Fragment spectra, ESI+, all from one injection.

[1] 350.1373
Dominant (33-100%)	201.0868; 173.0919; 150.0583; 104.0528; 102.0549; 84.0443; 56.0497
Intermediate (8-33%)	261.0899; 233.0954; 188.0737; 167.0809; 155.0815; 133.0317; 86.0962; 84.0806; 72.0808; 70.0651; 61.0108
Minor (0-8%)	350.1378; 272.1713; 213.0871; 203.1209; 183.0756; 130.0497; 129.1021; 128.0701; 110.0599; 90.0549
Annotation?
Fragment formulas: 201.0868 C8H13N2O4+, 173.0919 C7H13N2O3+, 150.0583 C5H12NO2S+, 104.0528 C4H10NS+, 102.0549 C4H8NO2+, 84.0443 C4H6NO+. Tentatively Glu-Ala-Met, CSCCC(NC(=O)C(C)NC(=O)C(N)CCC(=O)O)C(=O)O or a related isomer (C13H23N3O6S, [M+H]+). Observed at 1.5 min.

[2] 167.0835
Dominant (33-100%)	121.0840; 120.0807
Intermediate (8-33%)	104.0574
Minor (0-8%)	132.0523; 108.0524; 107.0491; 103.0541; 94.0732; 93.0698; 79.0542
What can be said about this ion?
Small ions: 103.0541 C8H7+. Observed at 1.7 min.

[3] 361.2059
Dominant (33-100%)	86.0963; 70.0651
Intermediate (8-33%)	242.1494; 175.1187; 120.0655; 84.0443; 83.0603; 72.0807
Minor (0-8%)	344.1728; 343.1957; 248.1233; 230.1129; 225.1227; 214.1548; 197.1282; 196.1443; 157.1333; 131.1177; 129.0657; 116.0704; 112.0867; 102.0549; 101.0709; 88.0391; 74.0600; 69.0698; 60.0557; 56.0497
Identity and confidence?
Fragments: 242.1494 C11H20N3O3+, 120.0655 C4H10NO3+, 86.0963 C5H12N+, 84.0443 C4H6NO+, 83.0603 C4H7N2+, 70.0651 C4H8N+. Tentatively Ile-Gln-Thr, CCC(C)C(N)C(=O)NC(CCC(N)=O)C(=O)NC(C(=O)O)C(C)O or a related isomer (C15H28N4O6, [M+H]+). Observed at 1.9 min.
Candidates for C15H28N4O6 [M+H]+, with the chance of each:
- Ile-Gln-Thr, CCC(C)C(N)C(=O)NC(CCC(N)=O)C(=O)NC(C(=O)O)C(C)O: 25%
- Leu-Gln-Thr, CC(C)CC(N)C(=O)NC(CCC(N)=O)C(=O)NC(C(=O)O)C(C)O: 7%
- none of these: 68%

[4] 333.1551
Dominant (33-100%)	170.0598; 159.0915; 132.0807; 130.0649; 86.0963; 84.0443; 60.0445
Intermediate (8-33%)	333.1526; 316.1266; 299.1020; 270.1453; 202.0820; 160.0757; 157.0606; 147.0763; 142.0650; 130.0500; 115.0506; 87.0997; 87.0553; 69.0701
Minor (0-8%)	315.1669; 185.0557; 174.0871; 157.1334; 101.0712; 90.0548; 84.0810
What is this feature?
Assigned ions: 159.0915 C10H11N2+, 130.0649 C9H8N+, 86.0963 C5H12N+. Tentatively tryptophylglutamine, NC(=O)CCC(NC(=O)C(N)Cc1c[nH]c2ccccc12)C(=O)O or a related isomer (C16H20N4O4, [M+H]+). Class: Carboxylic acids and derivatives. Observed at 2.0 min.
Candidates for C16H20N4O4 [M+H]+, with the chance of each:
- tryptophylglutamine, NC(=O)CCC(NC(=O)C(N)Cc1c[nH]c2ccccc12)C(=O)O: 52%
- Tryptophyl-Gamma-glutamate, NC(CCC(=O)NC(=O)C(N)Cc1c[nH]c2ccccc12)C(=O)O: 3%
- none of these: 45%

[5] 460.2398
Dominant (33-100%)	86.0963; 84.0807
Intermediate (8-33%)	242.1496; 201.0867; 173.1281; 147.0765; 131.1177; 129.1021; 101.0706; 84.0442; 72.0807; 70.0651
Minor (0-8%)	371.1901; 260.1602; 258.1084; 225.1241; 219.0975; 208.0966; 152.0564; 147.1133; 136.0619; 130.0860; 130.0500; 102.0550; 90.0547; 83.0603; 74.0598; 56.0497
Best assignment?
Best ion formula, uncertain: C19H34N5O8+. This spectrum alone may not be enough to confirm it. Observed at 2.1 min.

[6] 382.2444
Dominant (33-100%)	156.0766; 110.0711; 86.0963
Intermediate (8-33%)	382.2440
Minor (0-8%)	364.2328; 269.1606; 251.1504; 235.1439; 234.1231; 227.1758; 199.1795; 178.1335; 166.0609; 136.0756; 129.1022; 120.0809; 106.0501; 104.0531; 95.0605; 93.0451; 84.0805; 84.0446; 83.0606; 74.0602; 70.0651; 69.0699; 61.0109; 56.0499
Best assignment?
Tentatively CCC(C)C(NC(=O)C(N)CC(C)C)C(=O)NC(Cc1cnc[nH]1)C(=O)O or a related isomer (C18H31N5O4, [M+H]+). Class: Polypeptides. Observed at 2.1 min.

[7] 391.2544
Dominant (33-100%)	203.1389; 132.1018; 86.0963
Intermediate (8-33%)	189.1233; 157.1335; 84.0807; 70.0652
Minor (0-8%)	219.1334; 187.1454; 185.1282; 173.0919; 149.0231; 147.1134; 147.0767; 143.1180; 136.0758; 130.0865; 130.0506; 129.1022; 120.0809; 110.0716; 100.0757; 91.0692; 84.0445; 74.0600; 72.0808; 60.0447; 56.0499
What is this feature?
Ranked ion formulas (unconfirmed): C17H35N4O6+ 0.88. Top candidate: [M+H]+ of C17H34N4O6. If C17H35N4O6+: fragments: 203.1389 C9H19N2O3+, 132.1018 C6H14NO2+, 86.0963 C5H12N+. Observed at 2.2 min.

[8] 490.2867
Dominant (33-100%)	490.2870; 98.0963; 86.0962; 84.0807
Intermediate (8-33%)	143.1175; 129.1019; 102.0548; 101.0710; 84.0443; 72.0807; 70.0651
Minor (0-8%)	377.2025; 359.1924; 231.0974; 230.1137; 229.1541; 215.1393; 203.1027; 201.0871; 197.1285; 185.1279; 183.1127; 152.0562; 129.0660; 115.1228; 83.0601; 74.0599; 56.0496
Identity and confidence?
Fragments: 129.1019 C6H13N2O+, 98.0963 C6H12N+, 86.0962 C5H12N+, 84.0807 C5H10N+, 84.0443 C4H6NO+, 70.0651 C4H8N+. Likely formula C21H39N5O8 ([M+H]+, ion C21H40N5O8+). Observed at 2.3 min.

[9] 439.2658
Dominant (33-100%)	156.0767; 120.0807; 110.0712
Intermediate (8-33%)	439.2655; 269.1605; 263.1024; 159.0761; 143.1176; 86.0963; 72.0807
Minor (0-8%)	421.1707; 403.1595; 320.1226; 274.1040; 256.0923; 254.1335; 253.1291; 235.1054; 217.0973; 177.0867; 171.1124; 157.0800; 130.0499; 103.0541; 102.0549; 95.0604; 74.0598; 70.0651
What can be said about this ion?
Small ions: 156.0767 C6H10N3O2+, 120.0807 C8H10N+, 110.0712 C5H8N3+. Ranked ion formulas (unconfirmed): C20H35N6O5+ 0.32. Observed at 2.6 min.

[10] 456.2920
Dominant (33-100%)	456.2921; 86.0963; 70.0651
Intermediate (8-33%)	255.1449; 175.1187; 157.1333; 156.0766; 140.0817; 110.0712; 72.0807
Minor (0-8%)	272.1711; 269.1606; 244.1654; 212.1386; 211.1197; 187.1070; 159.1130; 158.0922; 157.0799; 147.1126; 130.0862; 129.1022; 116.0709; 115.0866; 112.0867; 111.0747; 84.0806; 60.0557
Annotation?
Small ions: 110.0712 C5H8N3+, 86.0963 C5H12N+, 70.0651 C4H8N+. Observed at 2.8 min.

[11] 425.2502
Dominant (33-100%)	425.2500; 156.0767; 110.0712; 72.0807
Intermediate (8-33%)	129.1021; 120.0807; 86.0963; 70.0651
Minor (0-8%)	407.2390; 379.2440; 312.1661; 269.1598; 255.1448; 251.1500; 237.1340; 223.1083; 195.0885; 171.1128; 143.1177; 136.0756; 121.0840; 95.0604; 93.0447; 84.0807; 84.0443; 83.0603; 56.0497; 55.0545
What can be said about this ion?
Best ion formula, uncertain: C19H33N6O5+. Observed at 2.9 min.

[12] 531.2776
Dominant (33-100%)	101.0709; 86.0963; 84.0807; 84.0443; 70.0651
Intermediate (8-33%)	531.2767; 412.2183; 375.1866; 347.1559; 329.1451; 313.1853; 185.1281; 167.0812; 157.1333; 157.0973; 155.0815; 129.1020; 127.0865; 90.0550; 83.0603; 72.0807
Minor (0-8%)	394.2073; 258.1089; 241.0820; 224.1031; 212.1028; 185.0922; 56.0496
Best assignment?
Best ion formula, uncertain: C22H39N6O9+. This ion alone may not settle the call. Observed at 3.0 min.

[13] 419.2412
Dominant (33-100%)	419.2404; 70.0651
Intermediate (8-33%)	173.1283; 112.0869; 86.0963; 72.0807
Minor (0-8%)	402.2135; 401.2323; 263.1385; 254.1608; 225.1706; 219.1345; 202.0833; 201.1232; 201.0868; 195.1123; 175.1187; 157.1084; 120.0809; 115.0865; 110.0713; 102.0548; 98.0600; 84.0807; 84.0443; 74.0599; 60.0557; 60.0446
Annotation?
Likely formula C20H30N6O4 ([M+H]+, ion C20H31N6O4+). Observed at 3.1 min.
Candidates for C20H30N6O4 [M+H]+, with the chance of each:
- Pro-Arg-Phe, NC(N)=NCCCC(NC(=O)C1CCCN1)C(=O)NC(Cc1ccccc1)C(=O)O: 19%
- none of these: 81%

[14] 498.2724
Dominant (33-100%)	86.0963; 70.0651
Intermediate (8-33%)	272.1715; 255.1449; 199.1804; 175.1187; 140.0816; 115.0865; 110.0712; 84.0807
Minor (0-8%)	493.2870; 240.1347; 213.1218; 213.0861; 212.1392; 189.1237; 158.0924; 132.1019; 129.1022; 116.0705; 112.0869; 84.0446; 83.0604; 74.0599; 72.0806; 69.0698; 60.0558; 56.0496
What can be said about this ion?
Small ions: 86.0963 C5H12N+, 84.0807 C5H10N+, 70.0651 C4H8N+. Observed at 3.2 min.

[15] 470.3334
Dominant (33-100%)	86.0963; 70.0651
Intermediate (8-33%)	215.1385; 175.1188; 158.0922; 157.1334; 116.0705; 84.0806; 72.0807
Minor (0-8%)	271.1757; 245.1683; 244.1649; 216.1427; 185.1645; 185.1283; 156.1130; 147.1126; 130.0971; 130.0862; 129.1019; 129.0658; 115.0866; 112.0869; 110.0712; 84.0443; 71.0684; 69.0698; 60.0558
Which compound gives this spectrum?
Likely formula C23H43N5O5 ([M+H]+, ion C23H44N5O5+). Class: Polypeptides. This scan alone may not settle the call. Observed at 3.3 min.

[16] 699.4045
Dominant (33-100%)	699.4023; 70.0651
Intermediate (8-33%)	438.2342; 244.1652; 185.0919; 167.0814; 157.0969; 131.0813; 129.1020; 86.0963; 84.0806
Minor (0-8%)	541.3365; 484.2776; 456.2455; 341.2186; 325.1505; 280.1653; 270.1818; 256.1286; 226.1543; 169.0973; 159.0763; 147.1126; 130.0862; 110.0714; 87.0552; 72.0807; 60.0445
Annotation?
Fragment formulas: 167.0814 C8H11N2O2+, 70.0651 C4H8N+. Best ion formula, uncertain: C31H55N8O10+. Observed at 3.4 min.

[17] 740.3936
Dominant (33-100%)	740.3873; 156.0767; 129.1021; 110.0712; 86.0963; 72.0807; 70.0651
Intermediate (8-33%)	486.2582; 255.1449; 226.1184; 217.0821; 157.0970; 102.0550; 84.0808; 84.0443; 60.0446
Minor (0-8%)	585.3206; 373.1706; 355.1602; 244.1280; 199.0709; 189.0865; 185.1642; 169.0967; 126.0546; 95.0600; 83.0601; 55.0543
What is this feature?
Small ions: 129.1021 C6H13N2O+, 110.0712 C5H8N3+, 72.0807 C4H10N+. Observed at 3.5 min.

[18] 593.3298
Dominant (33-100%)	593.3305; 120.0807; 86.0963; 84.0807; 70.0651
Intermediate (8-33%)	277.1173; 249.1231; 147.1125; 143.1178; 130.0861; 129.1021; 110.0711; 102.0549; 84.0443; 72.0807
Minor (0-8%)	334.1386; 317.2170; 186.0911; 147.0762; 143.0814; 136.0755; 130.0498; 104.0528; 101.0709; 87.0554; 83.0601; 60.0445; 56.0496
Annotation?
Best ion formula, uncertain: C28H45N6O8+. This ion alone may not settle the call. Observed at 3.5 min.

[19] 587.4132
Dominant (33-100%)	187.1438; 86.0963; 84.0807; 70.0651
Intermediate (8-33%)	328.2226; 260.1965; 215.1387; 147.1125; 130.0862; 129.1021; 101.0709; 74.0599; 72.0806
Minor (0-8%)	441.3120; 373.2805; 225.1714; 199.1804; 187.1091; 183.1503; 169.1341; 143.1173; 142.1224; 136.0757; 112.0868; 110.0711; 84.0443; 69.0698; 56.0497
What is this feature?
Small ions: 86.0963 C5H12N+, 84.0807 C5H10N+, 70.0651 C4H8N+. Ranked ion formulas (unconfirmed): C31H56N4NaO5+ 0.09. Observed at 3.6 min.

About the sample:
Source: Mus musculus
MS platform: Q Exactive
Run details: genotype: wild type; extract: 70% methanol; material: duodenum
Project: BAAT knockout mouse metabolome
Keywords: Mouse, bile acid, BAAT
